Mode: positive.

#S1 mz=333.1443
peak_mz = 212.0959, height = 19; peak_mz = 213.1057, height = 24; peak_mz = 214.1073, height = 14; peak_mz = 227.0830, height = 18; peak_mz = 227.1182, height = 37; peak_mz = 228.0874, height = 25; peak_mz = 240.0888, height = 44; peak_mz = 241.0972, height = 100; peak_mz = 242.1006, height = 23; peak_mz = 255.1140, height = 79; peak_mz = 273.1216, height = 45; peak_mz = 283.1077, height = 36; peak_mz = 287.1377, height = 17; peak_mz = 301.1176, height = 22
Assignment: C17H21N2O5+; most likely C17H20N2O5 as [M+H]+. No structure assigned. Observed at 3.5 min.

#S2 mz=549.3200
peak_mz = 126.0199, height = 19; peak_mz = 199.1445, height = 10, ion = C10H19N2O2+; peak_mz = 208.0625, height = 16, ion = C13H8N2O+•; peak_mz = 227.1421, height = 19, ion = C16H19O+; peak_mz = 253.1551, height = 13, ion = C13H21N2O3+; peak_mz = 317.2263, height = 10, ion = C16H33N2O2S+; peak_mz = 335.2361, height = 100; peak_mz = 336.2421, height = 29; peak_mz = 353.2456, height = 10; peak_mz = 460.2497, height = 63, ion = C26H38NO4S+; peak_mz = 461.2508, height = 15; peak_mz = 478.2568, height = 39; peak_mz = 479.2643, height = 11; peak_mz = 496.2681, height = 14
Assignment: Best ion formula, uncertain: C26H49N2O8S+. Another ion of the same compound would help confirm this. Estimated probability 0.66. Observed at 3.9 min.

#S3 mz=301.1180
peak_mz = 187.0865, height = 13, ion = C11H11N2O+; peak_mz = 199.1229, height = 15, ion = C13H15N2+; peak_mz = 210.0917, height = 27, ion = C14H12NO+; peak_mz = 212.0929, height = 12; peak_mz = 227.0799, height = 21; peak_mz = 227.1162, height = 42; peak_mz = 228.1161, height = 13; peak_mz = 237.1031, height = 11; peak_mz = 238.0844, height = 14; peak_mz = 239.0797, height = 11; peak_mz = 240.0897, height = 22, ion = C14H12N2O2+•; peak_mz = 241.0967, height = 31, ion = C14H13N2O2+; peak_mz = 255.1132, height = 100, ion = C15H15N2O2+; peak_mz = 268.0953, height = 11
Assignment: C16H17N2O4+; most likely C16H16N2O4 as [M+H]+. No structure assigned. Estimated probability 0.76. Observed at 3.6 min.

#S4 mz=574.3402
peak_mz = 126.0214, height = 44, ion = C2H8NO3S+; peak_mz = 220.0623, height = 28; peak_mz = 238.0739, height = 41, ion = C8H16NO5S+; peak_mz = 248.0948, height = 39, ion = C10H18NO4S+; peak_mz = 250.1105, height = 28, ion = C10H20NO4S+; peak_mz = 251.1798, height = 27, ion = C19H23+; peak_mz = 253.1949, height = 100, ion = C19H25+; peak_mz = 255.2110, height = 74, ion = C19H27+; peak_mz = 271.2050, height = 65, ion = C19H27O+; peak_mz = 377.2827, height = 56, ion = C27H37O+; peak_mz = 395.2918, height = 57; peak_mz = 502.2974, height = 95, ion = C29H44NO4S+; peak_mz = 503.3048, height = 38; peak_mz = 520.3091, height = 48, ion = C29H46NO5S+
Assignment: Likely CC(CCC(O)C(C)C(=O)NCCS(=O)(=O)O)C1CCC2C3C(O)CC4CC(O)CCC4(C)C3CC(O)C12C or a close isomer (C29H51NO8S, [M+H]+). Likely class: Steroids and steroid derivatives. Estimated probability 0.87. Observed at 4.3 min.

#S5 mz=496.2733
peak_mz = 126.0215, height = 100, ion = C2H8NO3S+; peak_mz = 145.1002, height = 17, ion = C11H13+; peak_mz = 161.1307, height = 15; peak_mz = 175.1500, height = 13; peak_mz = 185.1338, height = 14; peak_mz = 201.1628, height = 39, ion = C15H21+; peak_mz = 208.0637, height = 93, ion = C7H14NO4S+; peak_mz = 215.1801, height = 35, ion = C16H23+; peak_mz = 229.1613, height = 14, ion = C13H25OS+; peak_mz = 253.1948, height = 22, ion = C19H25+; peak_mz = 339.2692, height = 25; peak_mz = 381.3170, height = 24; peak_mz = 399.3258, height = 19; peak_mz = 464.2816, height = 58
Assignment: Likely CC(CCC(=O)NCCS(=O)(=O)O)C1CCC2C3C(O)CC4CC(=O)CCC4(C)C3CC(O)C12C or a close isomer (C26H43NO7S, [M+H-H2O]+). Likely class: Steroids and steroid derivatives. This scan alone may not settle the call. Estimated probability 0.78. Observed at 4.6 min.
Possible structures (probability): 0.17 CC(CCC(=O)NCCS(=O)(=O)O)C1CCC2C3C(O)CC4CC(=O)CCC4(C)C3CC(O)C12C as [M+H-H2O]+; 0.10 CC(CCC(=O)NCCS(=O)(=O)O)C1CCC2C3CCC4CC(=O)CCC4(C)C3=CC(O)C12C as [M+H]+ (in silico); 0.73 none of these

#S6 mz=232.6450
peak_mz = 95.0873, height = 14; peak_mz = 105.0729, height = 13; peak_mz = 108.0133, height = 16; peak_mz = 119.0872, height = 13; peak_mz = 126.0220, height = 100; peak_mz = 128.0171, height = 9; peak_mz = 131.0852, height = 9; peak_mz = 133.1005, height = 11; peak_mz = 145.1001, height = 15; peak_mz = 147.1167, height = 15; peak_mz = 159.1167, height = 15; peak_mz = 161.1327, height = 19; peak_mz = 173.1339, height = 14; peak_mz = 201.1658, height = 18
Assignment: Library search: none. No formula scored well. Observed at 4.6 min.

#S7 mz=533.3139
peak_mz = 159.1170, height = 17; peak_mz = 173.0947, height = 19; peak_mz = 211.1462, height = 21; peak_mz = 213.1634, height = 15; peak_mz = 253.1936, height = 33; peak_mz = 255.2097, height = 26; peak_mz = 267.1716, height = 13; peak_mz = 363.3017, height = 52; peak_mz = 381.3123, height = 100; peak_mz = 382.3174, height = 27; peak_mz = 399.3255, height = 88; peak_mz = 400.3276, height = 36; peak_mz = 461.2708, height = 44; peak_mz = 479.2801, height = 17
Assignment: The ion is C27H49O8S+. Observed at 4.7 min.

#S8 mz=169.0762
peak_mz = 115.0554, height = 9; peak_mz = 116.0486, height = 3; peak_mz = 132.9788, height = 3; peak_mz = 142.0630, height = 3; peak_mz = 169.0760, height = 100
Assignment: C11H9N2+; most likely C11H8N2 as [M+H]+. No structure assigned. Observed at 2.5 min.

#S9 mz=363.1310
peak_mz = 126.0202, height = 8; peak_mz = 213.1001, height = 100, ion = C11H14N2NaO+; peak_mz = 214.0827, height = 8, ion = C11H13NNaO2+; peak_mz = 214.1006, height = 10; peak_mz = 214.9558, height = 5; peak_mz = 224.0878, height = 5; peak_mz = 265.1375, height = 4; peak_mz = 271.1701, height = 6; peak_mz = 274.0703, height = 6; peak_mz = 275.0570, height = 7; peak_mz = 279.1546, height = 4; peak_mz = 281.1838, height = 4; peak_mz = 347.2267, height = 8; peak_mz = 363.1324, height = 31, ion = precursor
Assignment: Best ion formula, uncertain: C19H20N2NaO4+. Estimated probability 0.66. Observed at 3.9 min.

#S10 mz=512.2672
peak_mz = 126.0220, height = 31, ion = C2H8NO3S+; peak_mz = 208.0609, height = 24, ion = C10H10NO4+; peak_mz = 211.1473, height = 29, ion = C16H19+; peak_mz = 223.1498, height = 20; peak_mz = 269.1547, height = 31; peak_mz = 305.2247, height = 42, ion = C23H29+; peak_mz = 323.2381, height = 30; peak_mz = 335.2347, height = 56; peak_mz = 341.2492, height = 32, ion = C20H37O2S+; peak_mz = 351.2316, height = 100, ion = C24H31O2+; peak_mz = 352.2331, height = 25; peak_mz = 369.2410, height = 47, ion = C24H33O3+; peak_mz = 387.2526, height = 35, ion = C24H35O4+; peak_mz = 460.2483, height = 21, ion = C23H40O7S+•
Assignment: C26H42NO7S+; most likely C26H41NO7S as [M+H]+. No structure assigned. Likely class: Steroids and steroid derivatives. Estimated probability 0.77. Observed at 3.8 min.
Possible structures for C26H41NO7S [M+H]+ (probability): 0.13 CC(CCC(=O)NCCS(=O)(=O)O)C1CCC2C3C(=O)CC4CC(O)CCC4(C)C3CC(=O)C12C (in silico); 0.87 none of these

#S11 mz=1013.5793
peak_mz = 208.0629, height = 14, ion = C7H14NO4S+; peak_mz = 337.2523, height = 17; peak_mz = 338.2562, height = 6; peak_mz = 462.2659, height = 100, ion = C26H40NO4S+; peak_mz = 463.2701, height = 33; peak_mz = 464.2654, height = 8; peak_mz = 480.2779, height = 16; peak_mz = 481.2803, height = 5; peak_mz = 498.2878, height = 21, ion = C26H44NO6S+; peak_mz = 499.2899, height = 5; peak_mz = 500.2865, height = 2; peak_mz = 516.2977, height = 31; peak_mz = 517.3021, height = 9; peak_mz = 518.2991, height = 3
Assignment: Best ion formula, uncertain: C52H89N2O13S2+. Another ion of the same compound would help confirm this. Estimated probability 0.80. Observed at 4.2 min.

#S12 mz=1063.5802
peak_mz = 335.2359, height = 10; peak_mz = 460.2514, height = 34, ion = C26H38NO4S+; peak_mz = 461.2537, height = 8; peak_mz = 462.2657, height = 31, ion = C26H40NO4S+; peak_mz = 478.2617, height = 35, ion = C26H40NO5S+; peak_mz = 480.2741, height = 9; peak_mz = 496.2720, height = 24, ion = C26H42NO6S+; peak_mz = 498.2828, height = 11; peak_mz = 514.2830, height = 56; peak_mz = 515.2868, height = 20; peak_mz = 516.2944, height = 18; peak_mz = 532.2926, height = 100; peak_mz = 533.2961, height = 25; peak_mz = 554.2741, height = 9
Assignment: The ion is C52H91N2O16S2+. Likely class: Steroids and steroid derivatives. Estimated probability 0.94. Observed at 4.0 min.

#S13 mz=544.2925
peak_mz = 126.0231, height = 10; peak_mz = 208.0635, height = 23, ion = C7H14NO4S+; peak_mz = 213.1616, height = 9; peak_mz = 323.2378, height = 13; peak_mz = 333.2204, height = 15, ion = C24H29O+; peak_mz = 337.2554, height = 12, ion = C21H37OS+; peak_mz = 351.2316, height = 100, ion = C24H31O2+; peak_mz = 352.2339, height = 30; peak_mz = 369.2417, height = 17, ion = C24H33O3+; peak_mz = 462.2704, height = 10; peak_mz = 476.2440, height = 52, ion = C26H38NO5S+; peak_mz = 477.2489, height = 19; peak_mz = 494.2555, height = 29, ion = C26H40NO6S+; peak_mz = 516.1901, height = 20
Assignment: Best ion formula, uncertain: C27H46NO8S+. Estimated probability 0.69. Observed at 4.3 min.
Possible structures for C27H42O8S [M+NH4]+ (probability): 0.10 CC(CS(=O)(=O)O)OC(=O)CCC(C)C1CCC2C3C(=O)CC4CC(=O)CCC4(C)C3CC(O)C12C; 0.90 none of these

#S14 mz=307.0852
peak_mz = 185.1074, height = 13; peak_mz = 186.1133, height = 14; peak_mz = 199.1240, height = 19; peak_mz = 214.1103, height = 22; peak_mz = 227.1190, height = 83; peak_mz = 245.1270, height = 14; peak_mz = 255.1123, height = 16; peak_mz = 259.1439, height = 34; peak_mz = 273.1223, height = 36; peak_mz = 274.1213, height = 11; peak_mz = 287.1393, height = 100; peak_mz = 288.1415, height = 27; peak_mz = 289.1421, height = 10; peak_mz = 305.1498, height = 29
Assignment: Best ion formula, uncertain: C13H15N4O3S+. Some main peaks are unassigned, so the spectrum may be mixed. Observed at 2.6 min.

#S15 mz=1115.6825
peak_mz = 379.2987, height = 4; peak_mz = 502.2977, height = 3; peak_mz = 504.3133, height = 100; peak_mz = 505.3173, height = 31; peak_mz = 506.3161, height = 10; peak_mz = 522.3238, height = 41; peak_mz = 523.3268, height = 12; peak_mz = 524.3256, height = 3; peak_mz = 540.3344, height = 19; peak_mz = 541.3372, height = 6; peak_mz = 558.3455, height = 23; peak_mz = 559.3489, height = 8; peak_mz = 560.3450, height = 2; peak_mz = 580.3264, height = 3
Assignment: The ion is C58H103N2O14S2+. Observed at 4.6 min.

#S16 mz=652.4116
peak_mz = 117.0907, height = 8, ion = C6H13O2+; peak_mz = 133.0852, height = 100, ion = C6H13O3+ from *CCOCCOCCO; peak_mz = 134.0920, height = 10; peak_mz = 148.0018, height = 8; peak_mz = 164.0070, height = 6; peak_mz = 177.1113, height = 55, ion = C8H17O4+ from *CCOCCOCCOCCO; peak_mz = 178.1154, height = 9; peak_mz = 185.0915, height = 6; peak_mz = 197.1289, height = 7; peak_mz = 221.1387, height = 18, ion = C10H21O5+ from *CCOCCOCCOCCOCCO; peak_mz = 265.1633, height = 10, ion = C12H25O6+ from *CCOCCOCCOCCOCCOCCO; peak_mz = 372.2393, height = 5; peak_mz = 633.2501, height = 6; peak_mz = 635.3875, height = 15
Assignment: [M+NH4]+ of C28H58O15, probably HO-PEG14-OH, OCCOCCOCCOCCOCCOCCOCCOCCOCCOCCOCCOCCOCCOCCO. Likely class: Organooxygen compounds. Estimated probability 0.81. Observed at 3.3 min.
Possible structures for C28H58O15 [M+NH4]+ (probability): 0.81 HO-PEG14-OH, OCCOCCOCCOCCOCCOCCOCCOCCOCCOCCOCCOCCOCCOCCO; 0.19 none of these

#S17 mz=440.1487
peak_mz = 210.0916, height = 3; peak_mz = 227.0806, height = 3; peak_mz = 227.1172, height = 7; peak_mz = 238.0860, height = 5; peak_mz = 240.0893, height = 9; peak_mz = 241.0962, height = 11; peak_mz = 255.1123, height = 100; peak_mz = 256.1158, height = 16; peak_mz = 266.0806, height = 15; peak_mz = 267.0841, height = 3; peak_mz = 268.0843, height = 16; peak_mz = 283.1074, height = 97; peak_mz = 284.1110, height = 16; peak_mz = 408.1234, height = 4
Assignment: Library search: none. Ranked ion formulas (unconfirmed): C19H26N3O7S+ (95% of fragment height). Observed at 3.2 min.

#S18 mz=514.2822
peak_mz = 126.0225, height = 89, ion = C2H8NO3S+; peak_mz = 199.1474, height = 22, ion = C15H19+; peak_mz = 208.0634, height = 100, ion = C7H14NO4S+; peak_mz = 209.1322, height = 47, ion = C16H17+; peak_mz = 211.1470, height = 34, ion = C16H19+; peak_mz = 213.1641, height = 33, ion = C16H21+; peak_mz = 227.1422, height = 43, ion = C16H19O+; peak_mz = 253.1591, height = 24, ion = C18H21O+; peak_mz = 335.2357, height = 85, ion = C24H31O+; peak_mz = 336.2409, height = 20; peak_mz = 337.2534, height = 51; peak_mz = 353.2463, height = 21, ion = C24H33O2+; peak_mz = 460.2521, height = 59, ion = C26H38NO4S+; peak_mz = 462.2670, height = 42
Assignment: The ion is C26H44NO7S+. Likely class: Steroids and steroid derivatives. This scan alone may not settle the call. Estimated probability 0.98. Observed at 3.9 min.

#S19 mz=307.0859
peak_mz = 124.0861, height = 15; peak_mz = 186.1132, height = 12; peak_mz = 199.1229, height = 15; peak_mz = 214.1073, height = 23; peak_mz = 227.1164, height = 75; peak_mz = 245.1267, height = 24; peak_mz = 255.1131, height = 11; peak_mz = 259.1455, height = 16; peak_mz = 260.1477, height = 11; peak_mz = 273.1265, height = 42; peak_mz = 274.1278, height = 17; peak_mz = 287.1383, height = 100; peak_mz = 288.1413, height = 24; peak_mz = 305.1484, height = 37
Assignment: Best ion formula, uncertain: C13H15N4O3S+. Some main peaks are unassigned, so the spectrum may be mixed. Observed at 2.6 min.

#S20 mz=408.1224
peak_mz = 133.0678, height = 5, ion = C6H13OS+; peak_mz = 212.0971, height = 7; peak_mz = 227.1199, height = 12; peak_mz = 228.0990, height = 6; peak_mz = 238.0874, height = 19; peak_mz = 240.0909, height = 20; peak_mz = 241.0924, height = 16, ion = C15H15NS+•; peak_mz = 255.1114, height = 100, ion = C15H15N2O2+; peak_mz = 256.1119, height = 16; peak_mz = 266.0771, height = 17, ion = C11H12N3O5+; peak_mz = 268.0840, height = 26; peak_mz = 275.0423, height = 5; peak_mz = 283.1075, height = 67, ion = C16H15N2O3+; peak_mz = 284.1048, height = 8, ion = C12H18N3O3S+
Assignment: C18H22N3O6S+; most likely C18H21N3O6S as [M+H]+. No structure assigned. Estimated probability 0.80. Observed at 3.1 min.

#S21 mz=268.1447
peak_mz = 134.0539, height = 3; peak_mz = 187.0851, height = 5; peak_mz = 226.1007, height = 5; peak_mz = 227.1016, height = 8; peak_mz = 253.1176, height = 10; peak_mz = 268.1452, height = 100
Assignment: Best ion formula, uncertain: C16H18N3O+. This scan alone may not settle the call. Observed at 2.6 min.

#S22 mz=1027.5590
peak_mz = 335.2368, height = 21; peak_mz = 460.2496, height = 50, ion = C26H38NO4S+; peak_mz = 461.2560, height = 13, ion = C23H41O7S+; peak_mz = 462.2579, height = 10; peak_mz = 478.2605, height = 48; peak_mz = 479.2670, height = 10; peak_mz = 480.2689, height = 9, ion = C36H34N+; peak_mz = 496.2713, height = 61; peak_mz = 497.2770, height = 21; peak_mz = 514.2833, height = 54; peak_mz = 515.2866, height = 22; peak_mz = 532.2938, height = 100; peak_mz = 533.2964, height = 25; peak_mz = 534.2947, height = 11
Assignment: The ion is C52H87N2O14S2+. Likely class: Steroids and steroid derivatives. Estimated probability 0.99. Observed at 4.0 min.

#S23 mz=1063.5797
peak_mz = 335.2341, height = 22; peak_mz = 429.2621, height = 15; peak_mz = 460.2490, height = 41, ion = C29H34NO4+; peak_mz = 478.2596, height = 28; peak_mz = 496.2702, height = 100; peak_mz = 497.2767, height = 44, ion = C23H45O9S+; peak_mz = 514.2821, height = 93, ion = C26H44NO7S+; peak_mz = 515.2835, height = 32; peak_mz = 532.2916, height = 18; peak_mz = 534.2187, height = 15; peak_mz = 536.2644, height = 96; peak_mz = 537.2673, height = 27; peak_mz = 554.2789, height = 16; peak_mz = 558.2498, height = 15
Assignment: The ion is C52H91N2O16S2+. This scan alone may not settle the call. Estimated probability 0.92. Observed at 3.9 min.

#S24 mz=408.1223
peak_mz = 210.0918, height = 10; peak_mz = 211.0932, height = 3; peak_mz = 212.0996, height = 4; peak_mz = 227.0823, height = 7; peak_mz = 227.1174, height = 19, ion = C14H15N2O+; peak_mz = 238.0856, height = 8; peak_mz = 240.0890, height = 23; peak_mz = 241.0968, height = 11, ion = C14H13N2O2+; peak_mz = 255.1128, height = 100, ion = C15H15N2O2+; peak_mz = 256.1161, height = 16; peak_mz = 266.0807, height = 16; peak_mz = 268.0847, height = 26; peak_mz = 283.1077, height = 51, ion = C16H15N2O3+; peak_mz = 284.1118, height = 8
Assignment: C18H22N3O6S+; most likely C18H21N3O6S as [M+H]+. No structure assigned. Estimated probability 0.81. Observed at 3.2 min.

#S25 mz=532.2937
peak_mz = 126.0220, height = 31, ion = C2H8NO3S+; peak_mz = 208.0632, height = 21, ion = C7H14NO4S+; peak_mz = 211.1480, height = 17, ion = C16H19+; peak_mz = 213.1633, height = 18, ion = C16H21+; peak_mz = 227.1428, height = 15, ion = C16H19O+; peak_mz = 250.0743, height = 28, ion = C9H16NO5S+; peak_mz = 253.1586, height = 19, ion = C18H21O+; peak_mz = 317.2264, height = 18, ion = C24H29+; peak_mz = 335.2365, height = 100, ion = C24H31O+; peak_mz = 336.2401, height = 22; peak_mz = 353.2468, height = 47, ion = C24H33O2+; peak_mz = 460.2513, height = 84, ion = C26H38NO4S+; peak_mz = 461.2545, height = 22; peak_mz = 478.2611, height = 32, ion = C26H40NO5S+
Assignment: [M+H]+ of C26H45NO8S; a weak lead is CC(CCC(=O)NCCS(=O)(=O)O)C1CCC2C3C(O)CC4C(O)C(O)CCC4(C)C3CC(O)C12C or something close to it. Likely class: Steroids and steroid derivatives. Estimated probability 0.51. Observed at 4.0 min.

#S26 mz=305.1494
peak_mz = 185.1084, height = 5; peak_mz = 186.1141, height = 10, ion = C12H14N2+•; peak_mz = 199.1224, height = 13, ion = C13H15N2+; peak_mz = 214.1089, height = 19, ion = C13H14N2O+•; peak_mz = 227.1182, height = 76, ion = C14H15N2O+; peak_mz = 228.1229, height = 6; peak_mz = 245.1301, height = 12; peak_mz = 255.1126, height = 11, ion = C15H15N2O2+; peak_mz = 259.1423, height = 27; peak_mz = 273.1231, height = 37, ion = C15H17N2O3+; peak_mz = 274.1302, height = 7; peak_mz = 287.1372, height = 100; peak_mz = 288.1430, height = 23; peak_mz = 305.1512, height = 21, ion = precursor
Assignment: Best ion formula, uncertain: C16H21N2O4+. Estimated probability 0.58. Observed at 2.7 min.

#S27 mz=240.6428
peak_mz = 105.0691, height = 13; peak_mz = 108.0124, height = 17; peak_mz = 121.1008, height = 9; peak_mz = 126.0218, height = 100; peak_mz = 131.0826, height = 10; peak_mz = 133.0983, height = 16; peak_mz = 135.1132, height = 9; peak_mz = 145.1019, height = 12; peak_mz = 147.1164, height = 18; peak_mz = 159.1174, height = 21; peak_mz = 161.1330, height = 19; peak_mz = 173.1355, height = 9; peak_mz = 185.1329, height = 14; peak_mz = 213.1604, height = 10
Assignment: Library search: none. No formula scored well. Observed at 4.2 min.

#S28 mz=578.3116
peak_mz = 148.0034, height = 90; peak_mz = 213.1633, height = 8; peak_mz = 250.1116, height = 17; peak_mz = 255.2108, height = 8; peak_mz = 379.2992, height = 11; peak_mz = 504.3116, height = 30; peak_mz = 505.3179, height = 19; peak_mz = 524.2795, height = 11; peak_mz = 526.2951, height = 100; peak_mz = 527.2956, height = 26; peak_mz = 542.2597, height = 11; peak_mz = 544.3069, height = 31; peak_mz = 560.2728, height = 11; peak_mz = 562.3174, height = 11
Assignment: The ion is C29H49NNaO7S+. This scan alone may not settle the call. Observed at 4.6 min.

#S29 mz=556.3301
peak_mz = 126.0218, height = 30, ion = C2H8NO3S+; peak_mz = 213.1630, height = 35, ion = C16H21+; peak_mz = 248.0948, height = 66, ion = C10H18NO4S+; peak_mz = 250.1105, height = 59, ion = C10H20NO4S+; peak_mz = 253.1944, height = 82, ion = C19H25+; peak_mz = 254.2001, height = 21; peak_mz = 255.2100, height = 73, ion = C19H27+; peak_mz = 267.1742, height = 38, ion = C19H23O+; peak_mz = 377.2827, height = 53, ion = C27H37O+; peak_mz = 379.2985, height = 36, ion = C27H39O+; peak_mz = 475.3393, height = 21, ion = C29H47O5+; peak_mz = 502.2982, height = 68, ion = C29H44NO4S+; peak_mz = 503.2996, height = 25; peak_mz = 504.3128, height = 100
Assignment: The ion is C29H50NO7S+. Likely class: Steroids and steroid derivatives. Estimated probability 0.95. Observed at 4.6 min.

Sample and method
Study organism: Chordata
Acquired on: maXis
Run details: material: feces (bile acid extract); extract: methanol (100%); animal group: birds; method: C18 reverse phase, ESI positive, maXis Impact HD; health: no disease reported
Project: TEST Bile Acids
Repository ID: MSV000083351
